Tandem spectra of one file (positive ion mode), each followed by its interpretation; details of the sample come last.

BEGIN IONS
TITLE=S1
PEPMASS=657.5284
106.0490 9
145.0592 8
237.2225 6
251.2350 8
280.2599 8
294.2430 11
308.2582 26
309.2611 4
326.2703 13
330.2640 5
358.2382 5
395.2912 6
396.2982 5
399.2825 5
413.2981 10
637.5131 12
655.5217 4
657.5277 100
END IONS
No confident match or formula. Elutes at 9.1 min.

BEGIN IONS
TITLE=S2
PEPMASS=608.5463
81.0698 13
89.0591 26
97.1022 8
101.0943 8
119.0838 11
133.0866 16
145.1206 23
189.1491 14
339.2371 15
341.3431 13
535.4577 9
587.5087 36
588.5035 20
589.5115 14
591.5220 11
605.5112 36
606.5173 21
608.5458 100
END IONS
Low-mass fragments fit 89.0591 C4H9O2+, 81.0698 C6H9+. Possible markers: 89.0591 (polyethylene glycol unit). Elutes at 9.1 min.

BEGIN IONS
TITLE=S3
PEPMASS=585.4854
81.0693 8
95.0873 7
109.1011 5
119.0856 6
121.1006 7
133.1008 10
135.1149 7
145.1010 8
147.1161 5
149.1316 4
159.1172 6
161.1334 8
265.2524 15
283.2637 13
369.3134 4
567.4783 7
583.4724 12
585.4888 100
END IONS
Low-mass fragments fit 147.1161 C11H15+, 145.1010 C11H13+, 133.1008 C10H13+, 121.1006 C9H13+, 119.0856 C9H11+, 109.1011 C8H13+, 81.0693 C6H9+. Elutes at 9.2 min.

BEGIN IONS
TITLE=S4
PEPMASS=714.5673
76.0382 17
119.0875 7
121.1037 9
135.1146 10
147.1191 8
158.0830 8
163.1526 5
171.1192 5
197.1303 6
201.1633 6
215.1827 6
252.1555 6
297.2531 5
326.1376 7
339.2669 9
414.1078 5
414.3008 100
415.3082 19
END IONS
Ion C44H76NO6+, likely [M+NH4]+ of C44H72O6; structure open. Elutes at 9.2 min.

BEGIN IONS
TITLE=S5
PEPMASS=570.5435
81.0686 4
95.0847 6 C7H11+
97.1017 5 C7H13+
111.1166 4
254.2860 5
266.2845 16 C18H36N+
267.2858 5
282.2824 11
284.2953 45
285.2927 5
298.3080 4
302.3042 8 C18H40NO2+
534.5325 20
535.5184 4
552.5349 100 C35H70NO3+
553.5420 28
554.5373 6
570.5451 57 C35H72NO4+ (precursor)
END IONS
A weak lead: Cer 35:0;O3, C35H71NO4, [M+H]+. Elutes at 9.3 min.

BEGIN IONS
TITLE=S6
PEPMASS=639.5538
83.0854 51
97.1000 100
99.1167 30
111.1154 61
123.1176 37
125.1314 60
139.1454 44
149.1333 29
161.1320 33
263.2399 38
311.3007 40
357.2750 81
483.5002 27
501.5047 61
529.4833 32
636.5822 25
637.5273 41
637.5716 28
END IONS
Low-mass fragments fit 161.1320 C12H17+, 99.1167 C7H15+, 83.0854 C6H11+. Elutes at 9.3 min.

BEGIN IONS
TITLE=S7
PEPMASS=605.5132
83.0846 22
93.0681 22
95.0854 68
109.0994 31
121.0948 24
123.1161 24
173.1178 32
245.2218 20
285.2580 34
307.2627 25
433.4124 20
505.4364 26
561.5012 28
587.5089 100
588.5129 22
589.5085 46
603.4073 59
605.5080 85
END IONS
Low-mass fragments fit 123.1161 C9H15+, 95.0854 C7H11+. Elutes at 9.4 min.

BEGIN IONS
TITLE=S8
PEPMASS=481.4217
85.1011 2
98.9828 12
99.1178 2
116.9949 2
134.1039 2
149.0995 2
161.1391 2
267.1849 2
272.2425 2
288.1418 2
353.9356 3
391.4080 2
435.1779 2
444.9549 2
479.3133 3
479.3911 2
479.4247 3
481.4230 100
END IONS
Low-mass fragments fit 161.1391 C6H17N4O+, 85.1011 C6H13+. Elutes at 9.4 min.

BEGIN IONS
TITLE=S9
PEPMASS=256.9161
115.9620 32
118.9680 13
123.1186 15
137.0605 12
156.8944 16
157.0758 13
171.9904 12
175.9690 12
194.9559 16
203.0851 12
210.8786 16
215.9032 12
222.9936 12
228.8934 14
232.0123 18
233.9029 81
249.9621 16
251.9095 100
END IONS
Reads as inorganic or metal-containing ion. Elutes at 10.1 min.

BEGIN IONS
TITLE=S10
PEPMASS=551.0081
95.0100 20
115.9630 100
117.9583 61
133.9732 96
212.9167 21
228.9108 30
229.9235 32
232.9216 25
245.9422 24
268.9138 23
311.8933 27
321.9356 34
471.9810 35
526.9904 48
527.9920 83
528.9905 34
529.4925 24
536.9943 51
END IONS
Reads as inorganic or metal-containing ion. Elutes at 10.2 min.

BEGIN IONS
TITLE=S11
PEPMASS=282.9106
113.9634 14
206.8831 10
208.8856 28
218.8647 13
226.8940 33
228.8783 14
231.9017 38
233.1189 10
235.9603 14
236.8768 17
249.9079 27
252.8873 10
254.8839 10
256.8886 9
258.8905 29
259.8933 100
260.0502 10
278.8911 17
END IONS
Reads as inorganic or metal-containing ion. Elutes at 10.2 min.

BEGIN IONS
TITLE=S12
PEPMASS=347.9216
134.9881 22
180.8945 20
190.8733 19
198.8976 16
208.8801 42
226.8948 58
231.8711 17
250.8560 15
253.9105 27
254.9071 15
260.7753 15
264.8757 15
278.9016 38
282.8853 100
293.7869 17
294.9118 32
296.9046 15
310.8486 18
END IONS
Reads as inorganic or metal-containing ion. Elutes at 10.4 min.

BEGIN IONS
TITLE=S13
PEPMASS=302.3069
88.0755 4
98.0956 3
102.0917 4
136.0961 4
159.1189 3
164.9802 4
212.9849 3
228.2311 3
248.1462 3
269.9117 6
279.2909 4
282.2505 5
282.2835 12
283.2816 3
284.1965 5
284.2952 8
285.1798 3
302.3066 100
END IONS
Mass differences fit H2O to 284.2952. Low-mass fragments fit 88.0755 C4H10NO+. Elutes at 11.7 min.

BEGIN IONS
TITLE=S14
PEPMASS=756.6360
184.0705 5
224.2384 9
236.2373 100 C16H30N+
237.2425 15
252.2691 5
254.2492 10
264.2689 27 C18H34N+
282.2782 7 C18H36NO+
306.2813 3
322.2768 5
558.5604 9 C38H72NO+
559.5568 5
576.5690 46 C38H74NO2+
577.5779 15
738.6218 33 C44H84NO7+
739.6288 19
740.6298 4
END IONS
Likely the lipid HexCer 38:1;O2 (C44H85NO8, [M+H]+). Elutes at 11.8 min.

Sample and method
Organism or sample type: Homo sapiens
MS platform: maXis
Material: feces (swab extract)
Method: RP C18 LC-MS/MS positive, maXis qTOF
Extract: 90% ethanol
Project: AMG 500 antibiotics 09222016
Tags: Fecal, American Gut, antibiotic
